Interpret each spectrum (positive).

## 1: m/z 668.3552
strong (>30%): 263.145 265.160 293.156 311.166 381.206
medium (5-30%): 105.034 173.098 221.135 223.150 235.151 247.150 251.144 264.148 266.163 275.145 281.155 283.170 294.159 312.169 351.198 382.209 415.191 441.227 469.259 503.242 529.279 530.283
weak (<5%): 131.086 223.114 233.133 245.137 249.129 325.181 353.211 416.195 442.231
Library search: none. Candidate ion formulas, none certain: C34H55NO10P+ 0.24. Retention 7.3 min.

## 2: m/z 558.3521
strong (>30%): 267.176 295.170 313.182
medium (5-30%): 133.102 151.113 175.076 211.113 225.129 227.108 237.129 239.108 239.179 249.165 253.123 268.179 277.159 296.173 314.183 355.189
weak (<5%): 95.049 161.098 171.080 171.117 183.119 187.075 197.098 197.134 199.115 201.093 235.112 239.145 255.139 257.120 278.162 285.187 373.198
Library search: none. Candidate ion formulas, none certain: C27H54NNaO7P+ 0.09. Retention 7.2 min.

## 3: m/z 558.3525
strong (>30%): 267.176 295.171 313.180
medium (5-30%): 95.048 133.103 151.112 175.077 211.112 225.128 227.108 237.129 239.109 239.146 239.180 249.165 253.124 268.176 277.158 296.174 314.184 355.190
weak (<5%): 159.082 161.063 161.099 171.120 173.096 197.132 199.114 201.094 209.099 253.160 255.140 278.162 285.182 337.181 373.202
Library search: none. Candidate ion formulas, none certain: C29H53NO7P+ 0.12; C27H54NNaO7P+ 0.09. Retention 7.2 min.

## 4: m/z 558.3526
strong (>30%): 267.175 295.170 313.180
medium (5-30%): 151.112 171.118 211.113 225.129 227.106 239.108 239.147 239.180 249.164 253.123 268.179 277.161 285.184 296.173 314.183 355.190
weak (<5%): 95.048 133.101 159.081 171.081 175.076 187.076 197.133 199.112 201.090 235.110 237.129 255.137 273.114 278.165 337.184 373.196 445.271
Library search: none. Candidate ion formulas, none certain: C27H54NNaO7P+ 0.10. Retention 7.2 min.

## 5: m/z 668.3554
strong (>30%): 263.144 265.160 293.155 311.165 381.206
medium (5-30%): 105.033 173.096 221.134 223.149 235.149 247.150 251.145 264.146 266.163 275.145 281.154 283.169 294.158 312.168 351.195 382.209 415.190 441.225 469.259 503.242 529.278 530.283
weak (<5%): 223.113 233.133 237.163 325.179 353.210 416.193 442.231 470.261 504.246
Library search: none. Candidate ion formulas, none certain: C34H55NO10P+ 0.23. Retention 7.3 min.

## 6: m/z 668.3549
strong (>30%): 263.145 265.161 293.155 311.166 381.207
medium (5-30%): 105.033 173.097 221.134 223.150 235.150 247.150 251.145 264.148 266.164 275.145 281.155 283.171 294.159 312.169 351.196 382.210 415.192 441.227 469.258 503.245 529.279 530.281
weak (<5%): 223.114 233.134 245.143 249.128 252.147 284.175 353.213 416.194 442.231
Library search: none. Candidate ion formulas, none certain: C34H55NO10P+ 0.24; C41H50NO7+ 0.09. Retention 7.4 min.

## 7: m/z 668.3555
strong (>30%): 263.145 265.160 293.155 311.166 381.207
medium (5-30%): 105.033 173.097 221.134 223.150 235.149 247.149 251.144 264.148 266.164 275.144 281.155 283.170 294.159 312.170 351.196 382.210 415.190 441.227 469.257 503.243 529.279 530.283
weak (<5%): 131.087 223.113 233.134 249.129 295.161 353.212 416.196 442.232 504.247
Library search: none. Candidate ion formulas, none certain: C34H55NO10P+ 0.23. Retention 7.4 min.

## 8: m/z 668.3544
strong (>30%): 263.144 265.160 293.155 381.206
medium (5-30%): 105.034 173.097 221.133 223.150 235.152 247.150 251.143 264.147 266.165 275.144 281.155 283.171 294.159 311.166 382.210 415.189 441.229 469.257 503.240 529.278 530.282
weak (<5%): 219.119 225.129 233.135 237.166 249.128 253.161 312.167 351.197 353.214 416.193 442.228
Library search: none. Candidate ion formulas, none certain: C34H55NO10P+ 0.24. Retention 7.3 min.

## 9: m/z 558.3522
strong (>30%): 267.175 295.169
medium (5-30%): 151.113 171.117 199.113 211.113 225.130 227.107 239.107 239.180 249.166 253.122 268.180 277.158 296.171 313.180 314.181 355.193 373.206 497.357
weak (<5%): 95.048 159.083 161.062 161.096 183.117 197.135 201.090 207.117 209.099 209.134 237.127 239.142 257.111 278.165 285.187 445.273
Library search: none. Candidate ion formulas, none certain: C27H54NNaO7P+ 0.09. Retention 7.2 min.

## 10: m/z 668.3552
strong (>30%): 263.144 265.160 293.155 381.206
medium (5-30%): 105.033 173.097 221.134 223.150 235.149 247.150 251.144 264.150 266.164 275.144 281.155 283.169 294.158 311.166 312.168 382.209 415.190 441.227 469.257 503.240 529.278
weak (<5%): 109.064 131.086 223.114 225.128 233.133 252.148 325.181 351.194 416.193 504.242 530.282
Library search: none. Candidate ion formulas, none certain: C34H55NO10P+ 0.26. Retention 7.3 min.

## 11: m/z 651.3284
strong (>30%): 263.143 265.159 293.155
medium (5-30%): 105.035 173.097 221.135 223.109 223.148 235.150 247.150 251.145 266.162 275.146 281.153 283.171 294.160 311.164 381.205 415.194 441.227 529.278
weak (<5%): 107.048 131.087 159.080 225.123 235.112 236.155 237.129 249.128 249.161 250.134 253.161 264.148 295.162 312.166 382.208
Ion formula probably C36H47N2O9+. This ion alone may not settle the call. Estimated probability 0.71. Retention 7.3 min.
Fragment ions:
  529.278 = C30H41O8+
  311.164 = C20H23O3+
  293.155 = C20H21O2+
  283.171 = C19H23O2+
  281.153 = C19H21O2+
  275.146 = C13H23O6+
  265.159 = C19H21O+
  263.143 = C19H19O+
  253.161 = C18H21O+
  251.145 = C18H19O+
  249.128 = C18H17O+
  247.150 = C19H19+
  235.150 = C18H19+
  223.148 = C17H19+
  221.135 = C10H21O5+
  173.097 = C12H13O+
  131.087 = C10H11+
  107.048 = C7H7O+

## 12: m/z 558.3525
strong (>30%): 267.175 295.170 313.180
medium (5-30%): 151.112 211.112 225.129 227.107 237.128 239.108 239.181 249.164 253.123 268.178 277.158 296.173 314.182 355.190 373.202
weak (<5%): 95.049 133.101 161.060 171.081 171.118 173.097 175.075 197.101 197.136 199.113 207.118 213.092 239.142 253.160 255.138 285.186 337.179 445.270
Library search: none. Candidate ion formulas, none certain: C27H54NNaO7P+ 0.10. Retention 7.2 min.

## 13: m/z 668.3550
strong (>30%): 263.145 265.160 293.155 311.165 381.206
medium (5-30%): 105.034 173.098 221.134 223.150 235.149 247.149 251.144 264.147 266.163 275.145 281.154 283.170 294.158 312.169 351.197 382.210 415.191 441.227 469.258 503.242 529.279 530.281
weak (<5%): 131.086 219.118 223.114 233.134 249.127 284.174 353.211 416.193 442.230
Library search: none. Candidate ion formulas, none certain: C34H55NO10P+ 0.25. Retention 7.4 min.

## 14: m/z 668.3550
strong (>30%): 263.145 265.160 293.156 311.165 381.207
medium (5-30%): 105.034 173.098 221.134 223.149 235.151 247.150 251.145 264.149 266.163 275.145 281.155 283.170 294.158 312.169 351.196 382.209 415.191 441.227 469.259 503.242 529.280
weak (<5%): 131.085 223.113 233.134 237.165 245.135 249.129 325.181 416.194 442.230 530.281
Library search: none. Candidate ion formulas, none certain: C34H55NO10P+ 0.15. Retention 7.3 min.

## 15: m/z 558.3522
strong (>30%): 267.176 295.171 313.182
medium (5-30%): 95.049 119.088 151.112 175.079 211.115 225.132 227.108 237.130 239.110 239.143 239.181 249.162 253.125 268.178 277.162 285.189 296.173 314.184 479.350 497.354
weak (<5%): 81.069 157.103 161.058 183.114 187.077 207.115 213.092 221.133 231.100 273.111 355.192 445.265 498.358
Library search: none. Candidate ion formulas, none certain: C27H54NNaO7P+ 0.09. Retention 7.3 min.

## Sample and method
Organism or sample type: Euphorbia myrsinites
Instrument: Maxis II q-TOF
Preparation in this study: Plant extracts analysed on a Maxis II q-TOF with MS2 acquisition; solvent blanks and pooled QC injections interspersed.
Material: stem
Study: Various plant parts
